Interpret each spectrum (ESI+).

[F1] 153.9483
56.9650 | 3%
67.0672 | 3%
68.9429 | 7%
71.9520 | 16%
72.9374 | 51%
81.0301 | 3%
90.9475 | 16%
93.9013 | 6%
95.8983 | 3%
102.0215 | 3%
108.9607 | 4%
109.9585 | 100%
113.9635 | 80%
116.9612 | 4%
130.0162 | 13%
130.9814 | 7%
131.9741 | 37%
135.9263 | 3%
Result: Likely inorganic or metal-containing ion. Elutes at 0.3 min.

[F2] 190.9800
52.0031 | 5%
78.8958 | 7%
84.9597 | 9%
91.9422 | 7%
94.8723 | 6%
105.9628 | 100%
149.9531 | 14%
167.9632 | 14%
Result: Likely inorganic or metal-containing ion. Elutes at 0.3 min.

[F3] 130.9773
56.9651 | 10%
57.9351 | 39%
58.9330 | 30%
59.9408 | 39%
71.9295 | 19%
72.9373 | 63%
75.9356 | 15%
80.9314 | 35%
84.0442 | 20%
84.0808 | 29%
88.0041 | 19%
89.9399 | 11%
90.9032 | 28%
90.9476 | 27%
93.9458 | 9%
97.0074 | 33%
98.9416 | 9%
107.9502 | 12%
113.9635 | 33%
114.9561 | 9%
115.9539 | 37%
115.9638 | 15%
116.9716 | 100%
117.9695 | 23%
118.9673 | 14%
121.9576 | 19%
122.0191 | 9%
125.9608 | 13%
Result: Likely inorganic or metal-containing ion. Elutes at 0.3 min.

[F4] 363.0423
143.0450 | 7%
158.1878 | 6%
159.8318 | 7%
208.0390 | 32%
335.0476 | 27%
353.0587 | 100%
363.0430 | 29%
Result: Precursor loses CO to 335.0476. Elutes at 2.4 min.

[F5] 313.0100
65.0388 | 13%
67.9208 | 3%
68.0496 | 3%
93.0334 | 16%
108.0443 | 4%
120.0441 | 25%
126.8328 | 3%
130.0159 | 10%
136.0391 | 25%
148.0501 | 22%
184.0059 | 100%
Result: Unknown. Elutes at 2.9 min.

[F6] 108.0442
67.0545 | 3%
71.9295 | 7%
72.9372 | 13%
79.0544 | 4%
80.0496 | 64% "C5H6N+ (loss of CO)"
81.0700 | 5%
97.0073 | 5%
108.0442 | 100% "C6H6NO+ (precursor)"
Result: Likely formula C6H5NO ([M+H]+, ion C6H6NO+). A better scan would help confirm this. Elutes at 3.0 min.
Chance of each structure: Pyridine-3-carbaldehyde, O=Cc1cccnc1 as [M+H]+: 0.32; 5-(hydroxymethyl)-1H-pyrrole-2-carbaldehyde, O=Cc1ccc(CO)[nH]1 as [M+H-H2O]+: 0.03; 3-(hydroxymethyl)-1H-pyrrole-2-carbaldehyde, O=Cc1[nH]ccc1CO as [M+H-H2O]+: 0.03; other: 0.62

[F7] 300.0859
110.1173 | 3%
123.0809 | 3%
272.0909 | 14% "C15H14NO4+ (loss of CO)"
282.0757 | 3% "C16H12NO4+ (loss of H2O)"
300.0858 | 100% "C16H14NO5+ (precursor)"
Result: Best ion formula, uncertain: C16H14NO5+. Elutes at 3.7 min.

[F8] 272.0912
84.9057 | 5%
85.0267 | 5%
146.1402 | 6%
168.9615 | 5%
171.9825 | 6%
172.1122 | 14% "C12H14N+ (loss of C3O4)"
188.1072 | 9% "C12H14NO+ (loss of C3O3)"
200.1065 | 78% "C13H14NO+ (loss of C2O3)"
201.1114 | 6%
203.9563 | 7%
228.1024 | 54% "C14H14NO2+ (loss of CO2)"
231.9293 | 6%
244.0969 | 25% "C14H14NO3+ (loss of CO)"
269.3276 | 7%
272.0912 | 100% "C15H14NO4+ (precursor)"
Result: Best ion formula, uncertain: C15H14NO4+. Elutes at 4.2 min.

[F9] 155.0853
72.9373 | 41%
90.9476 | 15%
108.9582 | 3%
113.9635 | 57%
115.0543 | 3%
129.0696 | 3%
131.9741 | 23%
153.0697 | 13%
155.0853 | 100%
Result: Best ion formula, uncertain: C12H11+. May be an in-source fragment. Much of the strong signal is not assigned to this ion. Elutes at 4.4 min.

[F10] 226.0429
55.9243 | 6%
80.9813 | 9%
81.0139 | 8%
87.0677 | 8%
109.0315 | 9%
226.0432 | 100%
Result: Likely inorganic or metal-containing ion. A better scan would help confirm this. Elutes at 4.7 min.

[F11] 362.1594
62.9774 | 2%
114.9031 | 2%
204.1020 | 5% "C12H14NO2+"
222.1134 | 2%
228.0652 | 5% "C13H10NO3+"
230.0807 | 3% "C13H12NO3+"
232.0965 | 4% "C13H14NO3+"
246.1123 | 12% "C14H16NO3+"
258.1136 | 2%
274.1066 | 5% "C15H16NO4+ (loss of C4H8O2)"
302.1372 | 3% "C17H20NO4+ (loss of C2H4O2)"
306.1320 | 9% "C16H20NO5+ (loss of C3H4O)"
334.1268 | 7% "C17H20NO6+ (loss of C2H4)"
334.1636 | 3% "C18H24NO5+ (loss of CO)"
362.1591 | 100% "C19H24NO6+ (precursor)"
Result: Best ion formula, uncertain: C19H24NO6+. Elutes at 5.3 min.

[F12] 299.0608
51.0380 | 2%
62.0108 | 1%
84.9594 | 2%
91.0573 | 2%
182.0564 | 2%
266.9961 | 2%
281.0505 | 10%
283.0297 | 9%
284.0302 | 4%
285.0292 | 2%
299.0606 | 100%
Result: Likely metal adduct ion. Elutes at 6.8 min.

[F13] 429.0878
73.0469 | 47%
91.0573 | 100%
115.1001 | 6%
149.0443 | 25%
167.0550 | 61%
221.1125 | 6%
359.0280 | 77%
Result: Likely siloxane background ion. Elutes at 8.8 min.

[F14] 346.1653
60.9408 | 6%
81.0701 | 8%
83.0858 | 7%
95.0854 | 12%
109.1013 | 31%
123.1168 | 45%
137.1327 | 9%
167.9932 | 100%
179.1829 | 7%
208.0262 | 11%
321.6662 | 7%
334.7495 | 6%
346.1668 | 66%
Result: Tentative formulas, best first: C19H24NO5+ 0.31; C14H29NNaO5S+ 0.09. Elutes at 9.1 min.

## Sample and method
Mass spectrometer: Q Exactive
Study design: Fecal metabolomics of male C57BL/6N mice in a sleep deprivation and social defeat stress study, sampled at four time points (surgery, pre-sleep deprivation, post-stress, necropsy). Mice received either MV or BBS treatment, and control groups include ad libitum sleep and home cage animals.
Sample: run type: standard; material: six sulfonamide standard mix; method: C18 reverse phase, positive mode, Q Exactive
Data set: ONR Primary - Stool
